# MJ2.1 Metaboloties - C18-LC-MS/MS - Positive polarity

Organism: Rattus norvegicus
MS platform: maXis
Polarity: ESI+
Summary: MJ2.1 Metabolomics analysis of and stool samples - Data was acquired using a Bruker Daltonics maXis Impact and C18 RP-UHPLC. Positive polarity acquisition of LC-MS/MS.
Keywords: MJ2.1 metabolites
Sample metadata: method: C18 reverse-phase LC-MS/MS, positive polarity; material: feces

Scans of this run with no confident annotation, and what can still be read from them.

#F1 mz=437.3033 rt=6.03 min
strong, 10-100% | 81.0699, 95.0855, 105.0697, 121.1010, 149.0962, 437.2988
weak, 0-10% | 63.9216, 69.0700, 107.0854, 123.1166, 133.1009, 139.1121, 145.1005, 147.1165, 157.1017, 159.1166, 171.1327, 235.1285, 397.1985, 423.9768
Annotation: Fragments with one fitting formula: 159.1166 C12H15+, 157.1017 C12H13+, 149.0962 C10H13O+, 147.1165 C11H15+, 145.1005 C11H13+, 139.1121 C9H15O+, 133.1009 C10H13+, 123.1166 C9H15+, 121.1010 C9H13+, 107.0854 C8H11+, 105.0697 C8H9+, 95.0855 C7H11+, 81.0699 C6H9+, 69.0700 C5H9+. Candidate ion formulas, none certain: C29H41O3+, score 0.43.

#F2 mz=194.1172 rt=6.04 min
strong, 10-100% | 58.0656 [C3H8N+], 135.0440 [C8H7O2+], 194.1174 [C11H16NO2+ (precursor)]
weak, 0-10% | 107.0490 [C7H7O+], 111.9683
Annotation: [M]+ of C11H16NO2; best candidate, uncertain: (4-carboxyphenyl)methyl-trimethylazanium, C[N+](C)(C)Cc1ccc(C(=O)O)cc1. Estimated probability 0.58.
Chance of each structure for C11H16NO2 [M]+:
(4-carboxyphenyl)methyl-trimethylazanium, C[N+](C)(C)Cc1ccc(C(=O)O)cc1 (0.58)
(3-carboxyphenyl)methyl-trimethylazanium, C[N+](C)(C)Cc1cccc(C(=O)O)c1 (0.06)
something else (0.36)

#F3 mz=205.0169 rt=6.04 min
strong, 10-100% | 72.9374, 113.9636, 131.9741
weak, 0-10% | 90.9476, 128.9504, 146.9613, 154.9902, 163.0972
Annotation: Reads as inorganic or metal-containing ion. Estimated probability 0.80.

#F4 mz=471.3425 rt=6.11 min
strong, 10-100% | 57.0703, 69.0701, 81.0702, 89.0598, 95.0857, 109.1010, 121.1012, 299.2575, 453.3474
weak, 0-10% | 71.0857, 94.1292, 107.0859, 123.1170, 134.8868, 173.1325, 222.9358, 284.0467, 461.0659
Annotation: Fragments with one fitting formula: 173.1325 C13H17+, 123.1170 C9H15+, 121.1012 C9H13+, 109.1010 C8H13+, 107.0859 C8H11+, 95.0857 C7H11+, 89.0598 C4H9O2+, 81.0702 C6H9+, 71.0857 C5H11+, 69.0701 C5H9+, 57.0703 C4H9+. Often a marker: 89.0598 (polyethylene glycol unit); isomers are possible. Candidate ion formulas, none certain: C25H47N2O6+, score 0.44.

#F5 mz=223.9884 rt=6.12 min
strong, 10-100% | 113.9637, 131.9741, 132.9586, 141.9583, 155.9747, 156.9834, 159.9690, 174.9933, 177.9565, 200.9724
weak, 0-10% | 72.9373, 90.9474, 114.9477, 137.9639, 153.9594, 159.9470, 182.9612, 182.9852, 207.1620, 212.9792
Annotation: Reads as inorganic or metal-containing ion. Estimated probability 0.80.

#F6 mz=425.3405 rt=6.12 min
strong, 10-100% | 81.0699 [C6H9+], 95.0854 [C7H11+], 149.0959 [C10H13O+], 161.0960 [C11H13O+], 165.0910 [C10H13O2+], 189.1267 [C13H17O+], 425.3420 [C29H45O2+ (precursor)]
weak, 0-10% | 90.9769, 97.0649 [C6H9O+], 103.1168, 109.1008 [C8H13+], 121.1014 [C9H13+], 127.1604, 145.1006 [C11H13+], 173.1330 [C13H17+], 182.7779, 213.1653, 232.8860, 287.1979, 313.0491
Annotation: Ion C29H45O2+, likely [M+H]+ of C29H44O2; structure open. Likely class: Prenol lipids. Estimated probability 0.84.
Chance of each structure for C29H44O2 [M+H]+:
alpha-Tocotrienol, CC(C)=CCCC(C)=CCCC(C)=CCCC1(C)CCc2c(C)c(O)c(C)c(C)c2O1 (0.50)
CC(=CCCC(C)=CCCC(C)=CCCC1(C)CCc2c(C)cc(C)c(C)c2O1)CO (in silico) (0.04)
something else (0.46)

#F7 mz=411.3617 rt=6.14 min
strong, 10-100% | 81.0701 [C6H9+], 95.0857 [C7H11+], 149.0961 [C10H13O+], 175.1115 [C12H15O+], 189.1273 [C13H17O+], 203.1434 [C14H19O+], 411.3631 [C29H47O+ (precursor)]
weak, 0-10% | 57.0704 [C4H9+], 69.0702 [C5H9+], 83.0858 [C6H11+], 93.0699, 109.1006, 133.1006, 147.1162 [C11H15+], 161.1323 [C12H17+], 189.1642 [C14H21+], 190.1316, 237.8023, 369.2791, 393.2783
Annotation: [M+H]+ of C29H46O; a weak lead is CC(C)=CCCC(C)CCCC(C)=CCCC1(C)CCc2cc(C)c(C)c(C)c2O1 or something close to it. Likely class: Prenol lipids. Estimated probability 0.51.
Chance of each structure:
CC(C)=CCCC(C)CCCC(C)=CCCC1(C)CCc2cc(C)c(C)c(C)c2O1 as [M+H]+ (0.09)
CC(C)=CCCC(C)CCCC(C)CCCC1(C)CCc2c(C)c(O)c(C)c(C)c2O1 as [M+H-H2O]+ (0.06)
CC(C)=CCCC(C)CCCC(C)=CCCC1(C)CCc2c(C)cc(C)c(C)c2O1 as [M+H]+ (in silico) (0.03)
something else (0.82)

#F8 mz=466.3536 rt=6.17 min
strong, 10-100% | 104.1068, 149.0957 [C10H13O+], 385.3125, 403.3199 [C26H43O3+]
weak, 0-10% | 69.0703 [C5H9+], 93.0698 [C7H9+], 95.0853 [C7H11+], 98.9834, 107.0856 [C8H11+], 109.1011 [C8H13+], 181.0277, 245.9303, 247.1685 [C16H23O2+], 413.3011
Annotation: Ion formula probably C27H48NO5+. Estimated probability 0.75.

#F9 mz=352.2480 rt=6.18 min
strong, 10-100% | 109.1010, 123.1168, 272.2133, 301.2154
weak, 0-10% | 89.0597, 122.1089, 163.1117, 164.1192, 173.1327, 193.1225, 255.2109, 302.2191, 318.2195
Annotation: Ion formula probably C20H34NO4+.

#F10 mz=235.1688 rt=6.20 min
strong, 10-100% | 57.0703 [C4H9+ from *C(C)(C)C], 179.1065 [C11H15O2+ from *c1cc(C=O)cc(C(C)(C)C)c1O], 235.1691 [C15H23O2+ (precursor)]
weak, 0-10% | 123.0439 [C7H7O2+]
Annotation: [M+H]+ of C15H22O2, probably 3,5-Ditert-butyl-4-hydroxybenzaldehyde, CC(C)(C)c1cc(C=O)cc(C(C)(C)C)c1O. Estimated probability 0.79.
Chance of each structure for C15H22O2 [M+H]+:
3,5-Ditert-butyl-4-hydroxybenzaldehyde, CC(C)(C)c1cc(C=O)cc(C(C)(C)C)c1O (0.79)
3,5-Di-tert-butylsalicylaldehyde, CC(C)(C)c1cc(C=O)c(O)c(C(C)(C)C)c1 (0.06)
something else (0.15)

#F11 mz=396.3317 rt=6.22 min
strong, 10-100% | 57.0703 [C4H9+], 71.0856 [C5H11+], 85.1013 [C6H13+], 89.0597 [C4H9O2+], 133.0860 [C6H13O3+], 239.1485 [C10H23O6+], 379.3051 [C20H43O6+]
weak, 0-10% | 83.0852, 95.0853, 145.1010, 177.1122 [C8H17O4+], 185.1896, 229.2148
Annotation: [M+NH4]+ of C20H42O6; a weak lead is 2-[2-[2-[2-(2-decoxyethoxy)ethoxy]ethoxy]ethoxy]ethanol, CCCCCCCCCCOCCOCCOCCOCCOCCO or something close to it. Likely class: Organooxygen compounds. Estimated probability 0.51.
Chance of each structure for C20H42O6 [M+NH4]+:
2-[2-[2-[2-(2-decoxyethoxy)ethoxy]ethoxy]ethoxy]ethanol, CCCCCCCCCCOCCOCCOCCOCCOCCO (0.51)
CCCCC(C)CCCCOCCOCCOCCOCCOCCO (0.06)
CCCCCCC(C)CCOCCOCCOCCOCCOCCO (0.05)
CC(C)CCCCCCCOCCOCCOCCOCCOCCO (0.04)
CCCCCC(C)CCCOCCOCCOCCOCCOCCO (0.04)
something else (0.30)

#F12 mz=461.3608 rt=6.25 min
strong, 10-100% | 95.0854 [C7H11+], 107.0853 [C8H11+], 109.1012 [C8H13+], 123.1169 [C9H15+], 135.1169 [C10H15+], 145.1013 [C11H13+], 147.1160 [C11H15+], 149.0961 [C10H13O+], 165.0911 [C10H13O2+], 425.3420 [C29H45O2+]
weak, 0-10% | 51.0734, 65.0008, 69.0701 [C5H9+], 82.0269, 83.0854 [C6H11+], 93.0698 [C7H9+], 119.0852 [C9H11+], 125.0275, 129.8266, 149.1333 [C11H17+], 150.0994, 152.0064, 161.1328 [C12H17+], 177.0915 [C11H13O2+], 283.9856, 311.1073, 379.7343, 425.2654
Annotation: Ion formula probably C29H49O4+. Estimated probability 0.84.
Chance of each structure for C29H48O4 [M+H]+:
Lexacalcitol, C=C1C(=CC=C2CCCC3(C)C2CCC3C(C)OCCCC(O)(CC)CC)CC(O)CC1O (0.25)
CC1(C)CCC2(CCC3(C)C(=CCC4C5(C)CC(O)C(O)C(CO)(CO)C5CCC43C)C2)C1 (0.06)
something else (0.69)

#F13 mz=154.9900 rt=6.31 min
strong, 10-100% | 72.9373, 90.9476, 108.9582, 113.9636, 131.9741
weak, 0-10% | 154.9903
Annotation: Reads as inorganic or metal-containing ion. Estimated probability 0.80.

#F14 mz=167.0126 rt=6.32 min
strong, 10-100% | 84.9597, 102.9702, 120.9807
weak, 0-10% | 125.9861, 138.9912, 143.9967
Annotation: Reads as inorganic or metal-containing ion. Estimated probability 0.80.

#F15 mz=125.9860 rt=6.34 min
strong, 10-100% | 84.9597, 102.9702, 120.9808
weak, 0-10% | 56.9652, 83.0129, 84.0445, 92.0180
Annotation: Probably not a sample metabolite as such: calcium adduct ion, CaC3H4NO2+. Estimated probability 0.65.

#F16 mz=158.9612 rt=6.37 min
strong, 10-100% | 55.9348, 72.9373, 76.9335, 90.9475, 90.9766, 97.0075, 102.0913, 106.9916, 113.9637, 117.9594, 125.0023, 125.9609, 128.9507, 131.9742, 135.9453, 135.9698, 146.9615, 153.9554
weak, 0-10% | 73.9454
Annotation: Reads as inorganic or metal-containing ion. Estimated probability 0.80.

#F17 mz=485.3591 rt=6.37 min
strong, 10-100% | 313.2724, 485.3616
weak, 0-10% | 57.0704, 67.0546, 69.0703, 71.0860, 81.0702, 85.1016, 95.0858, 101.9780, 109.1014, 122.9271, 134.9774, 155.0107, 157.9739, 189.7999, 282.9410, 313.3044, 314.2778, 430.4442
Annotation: Fragments with one fitting formula: 109.1014 C8H13+, 95.0858 C7H11+, 85.1016 C6H13+, 71.0860 C5H11+, 67.0546 C5H7+, 57.0704 C4H9+. Candidate ion formulas, none certain: C29H50NaO4+, score 0.13; C26H49N2O6+, score 0.09.

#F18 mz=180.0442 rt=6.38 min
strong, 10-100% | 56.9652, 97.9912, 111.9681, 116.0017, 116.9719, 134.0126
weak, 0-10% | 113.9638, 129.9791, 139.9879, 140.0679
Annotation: Probably not a sample metabolite as such: calcium adduct ion, CaC6H10N3O+. Estimated probability 0.52.

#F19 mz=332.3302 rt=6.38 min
strong, 10-100% | 119.0854 [C9H11+], 149.0599, 212.2376 [C14H30N+], 332.3305 [C23H42N+ (precursor)]
weak, 0-10% | 51.9065, 81.0700 [C6H9+], 154.0097, 172.9781, 195.1173
Annotation: [M]+ of C23H42N; a weak lead is dodecyl-[(4-ethylphenyl)methyl]-dimethylazanium, CCCCCCCCCCCC[N+](C)(C)Cc1ccc(CC)cc1 or something close to it. Likely class: Benzene and substituted derivatives. Estimated probability 0.70.
Chance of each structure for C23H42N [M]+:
dodecyl-[(4-ethylphenyl)methyl]-dimethylazanium, CCCCCCCCCCCC[N+](C)(C)Cc1ccc(CC)cc1 (0.70)
something else (0.30)
